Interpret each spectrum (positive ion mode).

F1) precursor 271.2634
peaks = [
    (271.263, 100, "precursor"),
    (57.071, 65, "C4H9+"),
    (103.076, 36, "C5H11O2+"),
    (71.087, 31, "C5H11+"),
    (69.071, 31, "C5H9+"),
    (117.091, 31, "C6H13O2+"),
    (235.189, 23),
    (83.086, 19, "C6H11+"),
    (253.200, 18),
    (85.102, 17, "C6H13+"),
    (95.086, 15, "C7H11+"),
    (55.055, 13, "C4H7+"),
    (236.173, 11),
    (97.102, 11, "C7H13+"),
    (81.071, 11, "C6H9+"),
    (176.152, 9),
    (135.117, 8, "C10H15+"),
    (131.107, 8, "C7H15O2+")
]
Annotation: Tentative composition C17H35O2+. Confidence 0.79. tR 2368 s.

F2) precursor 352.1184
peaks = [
    (352.118, 100, "precursor"),
    (334.107, 36, "C20H16NO4+ loss of H2O"),
    (308.092, 28, "C18H14NO4+ loss of C2H4O"),
    (296.092, 9, "C17H14NO4+ loss of C3H4O"),
    (69.035, 8, "C4H5O+"),
    (306.112, 6, "C19H16NO3+ loss of CH2O2"),
    (280.096, 5, "C17H14NO3+ loss of C3H4O2"),
    (310.108, 4, "C18H16NO4+ loss of C2H2O"),
    (224.093, 4),
    (292.060, 3, "C17H10NO4+ loss of C3H8O"),
    (324.123, 3, "C19H18NO4+ loss of CO"),
    (254.044, 3, "C14H8NO4+ loss of C6H10O"),
    (310.071, 3, "C17H12NO5+ loss of C3H6"),
    (266.081, 3, "C16H12NO3+ loss of C4H6O2"),
    (212.071, 2, "C13H10NO2+"),
    (207.067, 2, "C11H11O4+"),
    (252.102, 2, "C16H14NO2+"),
    (268.096, 2, "C16H14NO3+ loss of C4H4O2")
]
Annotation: Ion C20H18NO5+, likely [M+H]+ of C20H17NO5; structure open. Confidence 0.73. tR 2368 s.

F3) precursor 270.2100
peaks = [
    (234.185, 100, "C15H24NO+ loss of 2 H2O"),
    (252.196, 82, "C15H26NO2+ loss of H2O"),
    (235.169, 57, "C15H23O2+ loss of H2O + NH3"),
    (175.148, 48, "C13H19+ loss of C2H9NO3"),
    (95.086, 44, "C7H11+"),
    (217.159, 33, "C15H21O+ loss of 2 H2O + NH3"),
    (81.071, 25, "C6H9+"),
    (253.180, 24, "C15H25O3+ loss of NH3"),
    (138.091, 23, "C8H12NO+"),
    (224.082, 21),
    (110.060, 20, "C6H8NO+"),
    (199.148, 18, "C15H19+ loss of H9NO3"),
    (213.066, 16),
    (152.107, 16, "C9H14NO+"),
    (164.107, 16),
    (137.060, 15, "C8H9O2+"),
    (189.164, 15, "C14H21+ loss of CH7NO3"),
    (125.097, 14, "C8H13O+")
]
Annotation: Tentative composition C15H28NO3+. Confidence 0.80. tR 2368 s.

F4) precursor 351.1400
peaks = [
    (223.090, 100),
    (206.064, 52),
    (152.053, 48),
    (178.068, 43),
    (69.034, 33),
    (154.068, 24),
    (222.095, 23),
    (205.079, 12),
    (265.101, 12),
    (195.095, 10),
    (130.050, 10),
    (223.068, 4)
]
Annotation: Losses from the precursor: C5H7NO3 to 222.095. Low-mass fragments fit 130.050 C5H8NO3+, 69.034 C4H5O+. Ranked ion formulas (unconfirmed): C17H23N2O4S+ (93% of fragment height). tR 2368 s.

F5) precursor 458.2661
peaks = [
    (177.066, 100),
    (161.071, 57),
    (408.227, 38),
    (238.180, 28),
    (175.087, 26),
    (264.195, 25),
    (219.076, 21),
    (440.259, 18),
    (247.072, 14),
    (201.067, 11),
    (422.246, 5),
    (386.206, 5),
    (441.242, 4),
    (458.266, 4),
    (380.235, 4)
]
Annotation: Ranked ion formulas (unconfirmed): C25H36N3O5+ (87% of fragment height). If right, neutral C25H35N3O5, [M+H]+. If C25H36N3O5+: fragments: 441.242 C25H33N2O5+, 422.246 C25H32N3O3+, 408.227 C24H30N3O3+, 386.206 C21H28N3O4+, 380.235 C23H30N3O2+, 264.195 C16H26NO2+, 247.072 C12H11N2O4+, 238.180 C14H24NO2+, 219.076 C11H11N2O3+, 201.067 C11H9N2O2+, 177.066 C9H9N2O2+, 175.087 C10H11N2O+, 161.071 C9H9N2O+. tR 2368 s.

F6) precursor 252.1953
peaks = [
    (252.196, 100, "precursor"),
    (234.185, 75, "C15H24NO+ loss of H2O"),
    (138.092, 17, "C8H12NO+"),
    (110.061, 15, "C6H8NO+"),
    (164.107, 15, "C10H14NO+ loss of C5H12O"),
    (95.086, 11, "C7H11+"),
    (152.107, 10, "C9H14NO+"),
    (84.045, 8, "C4H6NO+"),
    (175.149, 8, "C13H19+ loss of C2H7NO2"),
    (81.071, 8, "C6H9+")
]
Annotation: Tentative composition C15H26NO2+. Confidence 0.78. tR 2368 s.

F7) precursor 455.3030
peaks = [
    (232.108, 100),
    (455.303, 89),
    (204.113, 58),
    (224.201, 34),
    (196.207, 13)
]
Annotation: Ranked ion formulas (unconfirmed): C26H39N4O3+ (81% of fragment height). tR 2369 s.

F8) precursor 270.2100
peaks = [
    (234.185, 100, "C15H24NO+ loss of 2 H2O"),
    (252.196, 94, "C15H26NO2+ loss of H2O"),
    (235.169, 67, "C15H23O2+ loss of H2O + NH3"),
    (175.148, 51, "C13H19+ loss of C2H9NO3"),
    (95.086, 48, "C7H11+"),
    (217.159, 36, "C15H21O+ loss of 2 H2O + NH3"),
    (224.082, 27),
    (213.066, 26),
    (81.071, 25, "C6H9+"),
    (185.071, 23),
    (253.180, 22, "C15H25O3+ loss of NH3"),
    (138.092, 21, "C8H12NO+"),
    (110.060, 21, "C6H8NO+"),
    (137.060, 20, "C8H9O2+"),
    (199.148, 19, "C15H19+ loss of H9NO3"),
    (111.044, 14, "C6H7O2+"),
    (152.107, 14, "C9H14NO+"),
    (83.050, 13, "C5H7O+")
]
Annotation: Tentative composition C15H28NO3+. Confidence 0.80. tR 2369 s.

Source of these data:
Species: Streptomyces coelicolor
Mass spectrometer: Diones UltiMate 3000
Preparation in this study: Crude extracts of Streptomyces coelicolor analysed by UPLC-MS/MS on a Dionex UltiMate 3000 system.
Title: Streptomyces data August 2019
Tags: Streptomyces
